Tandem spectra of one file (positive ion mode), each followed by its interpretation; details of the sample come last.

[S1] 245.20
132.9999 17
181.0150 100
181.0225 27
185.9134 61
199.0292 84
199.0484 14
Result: Likely inorganic or metal-containing ion. This scan alone may not settle the call. tR 4.9 min.

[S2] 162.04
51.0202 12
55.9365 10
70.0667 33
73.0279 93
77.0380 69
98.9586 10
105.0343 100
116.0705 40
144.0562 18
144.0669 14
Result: No annotation. tR 4.9 min.

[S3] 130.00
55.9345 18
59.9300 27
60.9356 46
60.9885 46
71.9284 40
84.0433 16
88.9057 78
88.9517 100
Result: Likely inorganic or metal-containing ion. This scan alone may not settle the call. tR 4.9 min.

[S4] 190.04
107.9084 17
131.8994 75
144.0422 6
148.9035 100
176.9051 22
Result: Likely inorganic or metal-containing ion. tR 4.9 min.

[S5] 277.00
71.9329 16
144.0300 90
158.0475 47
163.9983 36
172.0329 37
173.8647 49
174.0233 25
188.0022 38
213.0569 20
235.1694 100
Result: Likely inorganic or metal-containing ion. This scan alone may not settle the call. tR 4.9 min.

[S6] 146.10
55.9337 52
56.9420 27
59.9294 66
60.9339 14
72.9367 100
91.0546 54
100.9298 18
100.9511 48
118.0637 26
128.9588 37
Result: Likely inorganic or metal-containing ion. tR 4.8 min.

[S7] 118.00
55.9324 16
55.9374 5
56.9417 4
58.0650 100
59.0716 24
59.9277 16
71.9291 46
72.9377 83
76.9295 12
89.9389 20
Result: Likely inorganic or metal-containing ion. tR 4.9 min.

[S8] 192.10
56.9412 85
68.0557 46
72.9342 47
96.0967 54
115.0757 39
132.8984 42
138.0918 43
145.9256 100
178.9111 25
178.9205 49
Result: Likely inorganic or metal-containing ion. This scan alone may not settle the call. tR 4.9 min.

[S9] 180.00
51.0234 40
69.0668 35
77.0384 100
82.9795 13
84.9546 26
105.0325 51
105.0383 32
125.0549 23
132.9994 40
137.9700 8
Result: Likely inorganic or metal-containing ion. This scan alone may not settle the call. tR 4.9 min.

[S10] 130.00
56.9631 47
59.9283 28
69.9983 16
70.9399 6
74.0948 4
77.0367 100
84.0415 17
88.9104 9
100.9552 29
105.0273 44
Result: Likely inorganic or metal-containing ion. This scan alone may not settle the call. tR 4.9 min.

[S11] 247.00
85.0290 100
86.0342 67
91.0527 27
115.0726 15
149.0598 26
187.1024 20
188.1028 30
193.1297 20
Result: Likely inorganic or metal-containing ion. This scan alone may not settle the call. tR 4.9 min.

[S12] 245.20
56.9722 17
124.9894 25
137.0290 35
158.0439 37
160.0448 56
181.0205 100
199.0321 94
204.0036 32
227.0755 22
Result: Likely inorganic or metal-containing ion. This scan alone may not settle the call. tR 4.9 min.

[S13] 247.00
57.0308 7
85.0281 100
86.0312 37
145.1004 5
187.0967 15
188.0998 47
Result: Likely inorganic or metal-containing ion. This scan alone may not settle the call. tR 4.9 min.

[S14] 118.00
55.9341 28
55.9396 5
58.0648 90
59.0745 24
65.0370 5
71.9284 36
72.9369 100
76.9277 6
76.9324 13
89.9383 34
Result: Likely inorganic or metal-containing ion. tR 4.9 min.

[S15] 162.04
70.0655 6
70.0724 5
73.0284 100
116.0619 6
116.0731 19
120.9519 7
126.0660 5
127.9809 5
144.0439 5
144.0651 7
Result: Unassigned. tR 4.9 min.

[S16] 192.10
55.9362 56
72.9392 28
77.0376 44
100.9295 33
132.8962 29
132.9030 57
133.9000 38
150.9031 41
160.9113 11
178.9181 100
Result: Likely inorganic or metal-containing ion. This scan alone may not settle the call. tR 4.9 min.

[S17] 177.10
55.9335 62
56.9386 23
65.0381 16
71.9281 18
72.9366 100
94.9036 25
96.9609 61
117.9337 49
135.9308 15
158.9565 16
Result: Likely inorganic or metal-containing ion. tR 4.9 min.

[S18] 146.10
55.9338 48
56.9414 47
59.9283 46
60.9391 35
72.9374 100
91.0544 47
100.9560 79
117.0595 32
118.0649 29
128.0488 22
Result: Likely inorganic or metal-containing ion. tR 4.9 min.

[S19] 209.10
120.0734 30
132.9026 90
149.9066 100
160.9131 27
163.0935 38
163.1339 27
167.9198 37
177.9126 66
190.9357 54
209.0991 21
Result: Likely inorganic or metal-containing ion. tR 4.9 min.

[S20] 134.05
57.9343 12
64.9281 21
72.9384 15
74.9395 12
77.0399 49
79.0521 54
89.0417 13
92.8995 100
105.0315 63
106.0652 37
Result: Likely inorganic or metal-containing ion. This scan alone may not settle the call. tR 4.9 min.

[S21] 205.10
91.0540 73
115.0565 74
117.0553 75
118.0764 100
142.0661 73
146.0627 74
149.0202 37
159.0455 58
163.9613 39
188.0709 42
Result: No confident match or formula. tR 4.9 min.

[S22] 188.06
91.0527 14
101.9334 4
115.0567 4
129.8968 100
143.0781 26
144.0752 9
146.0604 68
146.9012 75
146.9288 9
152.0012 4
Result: Likely inorganic or metal-containing ion. This scan alone may not settle the call. tR 4.9 min.

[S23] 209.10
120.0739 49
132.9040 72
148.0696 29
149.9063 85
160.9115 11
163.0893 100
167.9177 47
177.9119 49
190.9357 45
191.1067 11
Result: Likely inorganic or metal-containing ion. This scan alone may not settle the call. tR 4.9 min.

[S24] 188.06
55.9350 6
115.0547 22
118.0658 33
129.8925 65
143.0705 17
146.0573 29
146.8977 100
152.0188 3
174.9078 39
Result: Likely inorganic or metal-containing ion. tR 4.9 min.

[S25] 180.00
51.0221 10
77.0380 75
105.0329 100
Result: Likely inorganic or metal-containing ion. This scan alone may not settle the call. tR 4.9 min.

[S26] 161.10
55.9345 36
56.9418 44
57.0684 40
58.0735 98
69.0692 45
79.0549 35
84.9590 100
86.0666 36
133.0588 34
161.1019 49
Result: Likely inorganic or metal-containing ion. This scan alone may not settle the call. tR 4.9 min.

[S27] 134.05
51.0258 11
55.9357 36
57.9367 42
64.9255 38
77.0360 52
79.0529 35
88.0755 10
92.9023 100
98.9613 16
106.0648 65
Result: Likely inorganic or metal-containing ion. This scan alone may not settle the call. tR 4.9 min.

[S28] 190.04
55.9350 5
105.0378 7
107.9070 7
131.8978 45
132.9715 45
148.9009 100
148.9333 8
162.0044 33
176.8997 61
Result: Likely inorganic or metal-containing ion. tR 4.9 min.

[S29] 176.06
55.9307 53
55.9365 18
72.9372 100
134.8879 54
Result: Likely inorganic or metal-containing ion. This scan alone may not settle the call. tR 4.9 min.

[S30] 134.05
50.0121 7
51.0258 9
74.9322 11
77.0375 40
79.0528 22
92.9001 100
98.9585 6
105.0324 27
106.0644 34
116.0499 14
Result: Likely inorganic or metal-containing ion. This scan alone may not settle the call. tR 4.8 min.

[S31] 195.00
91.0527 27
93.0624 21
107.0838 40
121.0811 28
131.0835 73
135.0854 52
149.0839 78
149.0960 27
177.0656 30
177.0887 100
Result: Not annotated. tR 4.9 min.

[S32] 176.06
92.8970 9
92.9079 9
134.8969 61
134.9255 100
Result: Likely inorganic or metal-containing ion. This scan alone may not settle the call. tR 4.9 min.

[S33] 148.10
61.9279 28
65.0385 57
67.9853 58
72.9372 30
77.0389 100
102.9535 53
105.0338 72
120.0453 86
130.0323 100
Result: Likely inorganic or metal-containing ion. This scan alone may not settle the call. tR 4.9 min.

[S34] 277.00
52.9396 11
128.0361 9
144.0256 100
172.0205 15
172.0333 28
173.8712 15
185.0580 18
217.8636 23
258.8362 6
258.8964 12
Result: Likely inorganic or metal-containing ion. This scan alone may not settle the call. tR 4.9 min.

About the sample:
Species: Mus musculus
Instrument: ABI Sciex 5600 TripleTOF
Treatment: untreated control
Material: serum
Genotype: wild type
Sample: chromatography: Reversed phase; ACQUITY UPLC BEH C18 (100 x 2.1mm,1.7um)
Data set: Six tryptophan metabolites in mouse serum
